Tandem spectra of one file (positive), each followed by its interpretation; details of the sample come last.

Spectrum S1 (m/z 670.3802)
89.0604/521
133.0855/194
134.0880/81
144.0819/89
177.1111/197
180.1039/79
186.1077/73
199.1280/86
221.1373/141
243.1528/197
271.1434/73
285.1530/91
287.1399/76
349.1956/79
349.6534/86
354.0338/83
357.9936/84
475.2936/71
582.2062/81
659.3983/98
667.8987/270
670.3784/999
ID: Best ion formula, uncertain: C32H57NNaO12+. This ion alone may not settle the call. Retention time: 3.7 min.

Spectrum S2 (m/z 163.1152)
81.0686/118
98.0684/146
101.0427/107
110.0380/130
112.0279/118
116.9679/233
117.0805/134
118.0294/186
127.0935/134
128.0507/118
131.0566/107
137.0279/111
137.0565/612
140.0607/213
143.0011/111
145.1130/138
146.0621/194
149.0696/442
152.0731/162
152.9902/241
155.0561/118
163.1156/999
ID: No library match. Formula: undetermined. Neutral losses: 2 H2O to 127.0935. Retention time: 3.7 min.

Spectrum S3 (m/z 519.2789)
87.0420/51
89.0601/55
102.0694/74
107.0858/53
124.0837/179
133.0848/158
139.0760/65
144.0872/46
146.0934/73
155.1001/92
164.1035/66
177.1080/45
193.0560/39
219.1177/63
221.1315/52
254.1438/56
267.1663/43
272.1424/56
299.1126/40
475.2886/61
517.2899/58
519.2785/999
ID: Best ion formula, uncertain: C25H43O11+. A better scan would help confirm this. Retention time: 3.8 min.

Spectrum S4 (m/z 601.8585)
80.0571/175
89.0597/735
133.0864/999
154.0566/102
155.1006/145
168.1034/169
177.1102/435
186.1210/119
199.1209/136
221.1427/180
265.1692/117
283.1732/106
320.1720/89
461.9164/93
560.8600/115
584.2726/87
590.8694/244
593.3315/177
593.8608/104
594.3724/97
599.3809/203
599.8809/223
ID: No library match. Formula: undetermined. Fragments with one fitting formula: 133.0864 C6H13O3+, 89.0597 C4H9O2+. Commonly read as 133.0864 (polyethylene glycol unit), 89.0597 (polyethylene glycol unit), though other structures fit. Retention time: 3.6 min.

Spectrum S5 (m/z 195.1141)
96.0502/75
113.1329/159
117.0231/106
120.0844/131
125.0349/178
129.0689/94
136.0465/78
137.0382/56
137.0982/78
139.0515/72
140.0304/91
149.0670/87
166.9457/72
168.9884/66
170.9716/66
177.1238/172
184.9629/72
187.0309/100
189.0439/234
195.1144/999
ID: Best ion formula, uncertain: C8H20O3P+. This spectrum alone may not be enough to confirm it. Retention time: 3.9 min.

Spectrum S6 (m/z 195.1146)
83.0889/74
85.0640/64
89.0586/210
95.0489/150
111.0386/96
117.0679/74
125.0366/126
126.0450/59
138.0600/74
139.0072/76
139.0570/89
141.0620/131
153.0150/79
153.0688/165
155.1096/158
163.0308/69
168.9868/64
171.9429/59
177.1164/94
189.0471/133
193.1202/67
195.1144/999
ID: Best ion formula, uncertain: C8H20O3P+. This spectrum alone may not be enough to confirm it. Retention time: 3.8 min.

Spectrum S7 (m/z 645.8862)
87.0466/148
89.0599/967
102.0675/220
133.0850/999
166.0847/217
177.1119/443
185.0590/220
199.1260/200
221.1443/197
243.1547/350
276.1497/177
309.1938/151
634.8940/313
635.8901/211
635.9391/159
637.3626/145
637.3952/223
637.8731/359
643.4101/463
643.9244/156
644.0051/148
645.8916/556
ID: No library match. Formula: undetermined. Fragments with one fitting formula: 89.0599 C4H9O2+. Commonly read as 89.0599 (polyethylene glycol unit), though other structures fit. Retention time: 3.7 min.

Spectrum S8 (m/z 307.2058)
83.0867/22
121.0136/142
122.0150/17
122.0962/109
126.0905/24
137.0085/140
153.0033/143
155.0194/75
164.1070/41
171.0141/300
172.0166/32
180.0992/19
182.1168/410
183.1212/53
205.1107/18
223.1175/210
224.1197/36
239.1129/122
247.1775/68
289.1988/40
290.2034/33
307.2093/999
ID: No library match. Formula: undetermined. Retention time: 3.9 min.

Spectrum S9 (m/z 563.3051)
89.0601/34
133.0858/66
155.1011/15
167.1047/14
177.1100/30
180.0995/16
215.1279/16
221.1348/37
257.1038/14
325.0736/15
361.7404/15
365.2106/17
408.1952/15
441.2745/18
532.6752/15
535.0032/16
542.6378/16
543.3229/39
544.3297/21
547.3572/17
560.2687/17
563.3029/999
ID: The ion is C25H48NaO12+. This ion alone may not settle the call. Retention time: 3.8 min.

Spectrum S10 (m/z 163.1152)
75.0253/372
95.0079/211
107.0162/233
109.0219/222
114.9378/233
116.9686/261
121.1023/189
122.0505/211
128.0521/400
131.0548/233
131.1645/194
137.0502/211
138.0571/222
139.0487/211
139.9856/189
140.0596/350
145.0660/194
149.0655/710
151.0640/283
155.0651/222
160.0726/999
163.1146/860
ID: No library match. Formula: undetermined. Retention time: 3.7 min.

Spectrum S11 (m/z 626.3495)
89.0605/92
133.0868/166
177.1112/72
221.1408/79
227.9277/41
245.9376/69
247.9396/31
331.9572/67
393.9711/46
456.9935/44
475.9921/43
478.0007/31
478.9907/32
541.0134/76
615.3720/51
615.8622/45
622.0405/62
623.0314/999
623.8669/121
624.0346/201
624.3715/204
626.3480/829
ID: Best ion formula, uncertain: C30H53NNaO11+. This ion alone may not settle the call. Much of the strong signal is not assigned to this ion. Retention time: 3.6 min.

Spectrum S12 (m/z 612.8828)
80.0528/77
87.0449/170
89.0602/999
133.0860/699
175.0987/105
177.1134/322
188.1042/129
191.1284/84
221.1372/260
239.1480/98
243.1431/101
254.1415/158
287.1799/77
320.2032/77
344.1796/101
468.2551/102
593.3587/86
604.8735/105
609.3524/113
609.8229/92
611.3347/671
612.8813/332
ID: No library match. Formula: undetermined. Fragments with one fitting formula: 133.0860 C6H13O3+, 89.0602 C4H9O2+. Commonly read as 133.0860 (polyethylene glycol unit), 89.0602 (polyethylene glycol unit), though other structures fit. Retention time: 3.6 min.

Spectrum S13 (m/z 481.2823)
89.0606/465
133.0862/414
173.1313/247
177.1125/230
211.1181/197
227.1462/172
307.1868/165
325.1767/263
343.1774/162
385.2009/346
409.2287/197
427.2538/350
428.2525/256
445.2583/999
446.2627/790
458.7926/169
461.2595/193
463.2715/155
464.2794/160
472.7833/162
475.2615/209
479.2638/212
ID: Best ion formula, uncertain: C26H41O8+. A better scan would help confirm this. Retention time: 3.6 min.

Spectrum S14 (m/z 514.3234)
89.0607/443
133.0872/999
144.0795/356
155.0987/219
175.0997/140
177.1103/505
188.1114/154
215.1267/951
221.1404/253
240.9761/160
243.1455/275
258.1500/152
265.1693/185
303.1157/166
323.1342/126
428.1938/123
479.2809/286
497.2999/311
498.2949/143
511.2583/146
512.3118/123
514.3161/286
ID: Best ion formula, uncertain: C23H48NO11+. A better scan would help confirm this. Retention time: 3.8 min.

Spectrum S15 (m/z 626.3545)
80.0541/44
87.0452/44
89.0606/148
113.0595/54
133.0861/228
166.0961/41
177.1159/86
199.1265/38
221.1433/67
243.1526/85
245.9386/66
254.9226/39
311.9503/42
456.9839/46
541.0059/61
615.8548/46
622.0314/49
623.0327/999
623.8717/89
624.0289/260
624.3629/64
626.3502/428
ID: Best ion formula, uncertain: C30H53NNaO11+. This ion alone may not settle the call. Much of the strong signal is not assigned to this ion. Retention time: 3.7 min.

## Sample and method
Source: Homo sapiens
MS platform: maXis impact HD
Study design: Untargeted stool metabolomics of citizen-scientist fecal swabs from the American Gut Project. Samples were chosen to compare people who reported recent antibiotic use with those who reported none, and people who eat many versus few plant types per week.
Extract: 90% ethanol-water
Material: stool (fecal swab)
Method: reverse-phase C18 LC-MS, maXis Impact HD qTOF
Data set: American Gut Phase 1 - Metabolomics
Tags: human, stool, fecal, metabolome
